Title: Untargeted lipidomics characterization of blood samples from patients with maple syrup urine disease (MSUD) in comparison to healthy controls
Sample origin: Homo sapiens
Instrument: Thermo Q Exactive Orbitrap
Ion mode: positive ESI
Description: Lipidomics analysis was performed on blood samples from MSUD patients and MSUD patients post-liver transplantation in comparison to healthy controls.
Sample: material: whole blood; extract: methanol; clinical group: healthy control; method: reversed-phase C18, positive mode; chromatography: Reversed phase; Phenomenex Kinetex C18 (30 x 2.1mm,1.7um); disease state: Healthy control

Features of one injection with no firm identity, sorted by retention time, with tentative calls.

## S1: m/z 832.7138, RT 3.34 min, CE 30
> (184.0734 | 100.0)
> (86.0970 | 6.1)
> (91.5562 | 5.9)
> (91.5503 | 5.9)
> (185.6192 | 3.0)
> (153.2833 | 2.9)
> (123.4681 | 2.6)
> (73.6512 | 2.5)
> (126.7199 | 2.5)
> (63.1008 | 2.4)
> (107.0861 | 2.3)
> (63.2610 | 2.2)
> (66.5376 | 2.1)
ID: Fragment formulas: 184.0734 C5H15NO4P+, 86.0970 C5H12N+. [M+H]+ of PC O-40:0, C48H98NO7P. Confidence 0.99.

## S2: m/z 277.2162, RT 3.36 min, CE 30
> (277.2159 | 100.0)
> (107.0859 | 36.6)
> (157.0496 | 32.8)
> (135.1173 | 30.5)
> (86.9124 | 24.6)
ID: Best ion formula, uncertain: C18H29O2+. Confidence 0.79.

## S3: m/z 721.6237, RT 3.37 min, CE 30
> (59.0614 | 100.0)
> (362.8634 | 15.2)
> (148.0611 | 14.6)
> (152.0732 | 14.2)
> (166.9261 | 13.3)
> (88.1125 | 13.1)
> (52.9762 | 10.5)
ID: No confident formula. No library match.

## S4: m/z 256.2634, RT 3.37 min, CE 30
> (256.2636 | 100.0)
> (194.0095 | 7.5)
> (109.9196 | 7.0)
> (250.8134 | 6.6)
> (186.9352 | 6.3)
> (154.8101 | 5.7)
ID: Best ion formula, uncertain: C16H34NO+.

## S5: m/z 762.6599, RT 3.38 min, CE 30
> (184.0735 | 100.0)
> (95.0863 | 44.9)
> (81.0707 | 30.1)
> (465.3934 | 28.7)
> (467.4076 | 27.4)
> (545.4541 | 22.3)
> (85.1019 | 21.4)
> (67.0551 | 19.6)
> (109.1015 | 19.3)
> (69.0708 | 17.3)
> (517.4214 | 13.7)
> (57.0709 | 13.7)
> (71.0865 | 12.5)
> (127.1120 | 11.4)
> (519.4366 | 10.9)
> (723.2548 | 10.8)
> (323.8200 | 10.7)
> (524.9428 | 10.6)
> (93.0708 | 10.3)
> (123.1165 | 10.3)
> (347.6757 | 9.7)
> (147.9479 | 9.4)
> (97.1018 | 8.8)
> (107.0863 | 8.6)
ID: No confident formula. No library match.

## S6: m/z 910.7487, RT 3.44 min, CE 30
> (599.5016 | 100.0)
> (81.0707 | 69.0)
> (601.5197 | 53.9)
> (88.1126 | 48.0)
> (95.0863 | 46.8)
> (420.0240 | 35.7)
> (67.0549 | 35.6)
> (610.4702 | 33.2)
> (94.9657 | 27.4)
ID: Best ion formula, uncertain: C55H101NNaO7+. Another ion of the same compound would help confirm this. Confidence 0.52.

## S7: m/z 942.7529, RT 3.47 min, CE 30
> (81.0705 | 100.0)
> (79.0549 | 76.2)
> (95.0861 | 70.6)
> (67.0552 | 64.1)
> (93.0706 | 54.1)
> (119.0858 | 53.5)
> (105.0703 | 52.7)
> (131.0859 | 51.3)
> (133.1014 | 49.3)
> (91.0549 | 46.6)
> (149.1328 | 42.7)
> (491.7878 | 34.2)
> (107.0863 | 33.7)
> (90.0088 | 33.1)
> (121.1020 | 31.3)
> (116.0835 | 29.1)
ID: Best ion formula, uncertain: C61H100NO6+.

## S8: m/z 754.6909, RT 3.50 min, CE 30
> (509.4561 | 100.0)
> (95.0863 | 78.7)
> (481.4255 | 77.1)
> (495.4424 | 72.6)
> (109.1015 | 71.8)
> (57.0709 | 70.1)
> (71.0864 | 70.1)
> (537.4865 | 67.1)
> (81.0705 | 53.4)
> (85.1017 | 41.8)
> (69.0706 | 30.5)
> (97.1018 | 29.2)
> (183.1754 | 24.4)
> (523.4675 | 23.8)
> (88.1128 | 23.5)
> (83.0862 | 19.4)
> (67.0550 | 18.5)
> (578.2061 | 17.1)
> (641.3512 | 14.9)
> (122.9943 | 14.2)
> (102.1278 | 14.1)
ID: Ion formula C46H92NO6+; adduct and structure open. Likely class: Glycerolipids. Confidence 0.99.

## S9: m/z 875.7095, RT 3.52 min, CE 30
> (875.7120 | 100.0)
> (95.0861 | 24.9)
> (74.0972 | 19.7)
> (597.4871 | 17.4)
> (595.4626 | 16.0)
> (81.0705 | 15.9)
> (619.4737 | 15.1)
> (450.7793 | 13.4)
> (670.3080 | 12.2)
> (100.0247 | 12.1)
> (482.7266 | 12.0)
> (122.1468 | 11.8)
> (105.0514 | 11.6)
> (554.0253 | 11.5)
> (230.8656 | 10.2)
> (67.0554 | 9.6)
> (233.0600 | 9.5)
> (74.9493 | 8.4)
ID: Ion formula C55H96NaO6+; adduct and structure open. Another ion of the same compound would help confirm this.

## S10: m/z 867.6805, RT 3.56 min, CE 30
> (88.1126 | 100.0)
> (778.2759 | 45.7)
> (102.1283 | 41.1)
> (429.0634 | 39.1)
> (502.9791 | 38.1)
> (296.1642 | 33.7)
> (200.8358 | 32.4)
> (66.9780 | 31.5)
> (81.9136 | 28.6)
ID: Ion formula C53H96KO6+; adduct and structure open. Another ion of the same compound would help confirm this. Some main peaks are unassigned, so the spectrum may be mixed.

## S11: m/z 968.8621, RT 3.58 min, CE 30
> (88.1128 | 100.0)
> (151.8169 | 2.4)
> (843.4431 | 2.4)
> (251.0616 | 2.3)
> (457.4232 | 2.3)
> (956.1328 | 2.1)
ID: Best ion formula, uncertain: C62H114NO6+. Confidence 0.72.

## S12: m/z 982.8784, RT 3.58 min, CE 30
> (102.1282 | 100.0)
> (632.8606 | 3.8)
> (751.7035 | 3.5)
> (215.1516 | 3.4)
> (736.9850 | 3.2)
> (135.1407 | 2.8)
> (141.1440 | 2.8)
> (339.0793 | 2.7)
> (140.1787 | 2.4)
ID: Best ion formula, uncertain: C63H116NO6+. Likely class: Glycerolipids. Confidence 0.83.

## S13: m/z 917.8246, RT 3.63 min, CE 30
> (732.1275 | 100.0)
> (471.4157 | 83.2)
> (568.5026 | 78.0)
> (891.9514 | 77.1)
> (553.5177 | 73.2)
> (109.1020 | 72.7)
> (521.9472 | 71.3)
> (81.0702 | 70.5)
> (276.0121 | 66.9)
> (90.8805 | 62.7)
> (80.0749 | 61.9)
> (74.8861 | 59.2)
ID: Ion formula C57H109N2O6+; adduct and structure open. Another ion of the same compound would help confirm this. Some main peaks are unassigned, so the spectrum may be mixed.

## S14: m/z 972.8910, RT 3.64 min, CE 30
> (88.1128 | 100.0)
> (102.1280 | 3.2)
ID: Best ion formula, uncertain: C62H118NO6+. Confidence 0.59.

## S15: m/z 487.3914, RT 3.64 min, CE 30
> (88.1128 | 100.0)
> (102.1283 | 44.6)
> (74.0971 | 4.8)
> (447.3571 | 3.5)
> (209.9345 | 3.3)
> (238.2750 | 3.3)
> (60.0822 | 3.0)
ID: Formula candidates: C27H55N2O3S+, score 0.55. The first would be C27H54N2O3S as [M+H]+. If C27H55N2O3S+: assigned ions: 102.1283 C6H16N+, 88.1128 C5H14N+, 74.0971 C4H12N+. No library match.

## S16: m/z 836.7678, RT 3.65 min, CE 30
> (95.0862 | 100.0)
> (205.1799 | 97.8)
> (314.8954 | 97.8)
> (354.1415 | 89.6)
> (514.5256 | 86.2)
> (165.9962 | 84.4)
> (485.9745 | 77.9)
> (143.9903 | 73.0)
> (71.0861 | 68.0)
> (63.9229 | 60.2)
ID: Fragment formulas: 205.1799 C11H25O3+, 95.0862 C7H11+, 71.0861 C5H11+. Best ion formula, uncertain: C52H102NO6+.
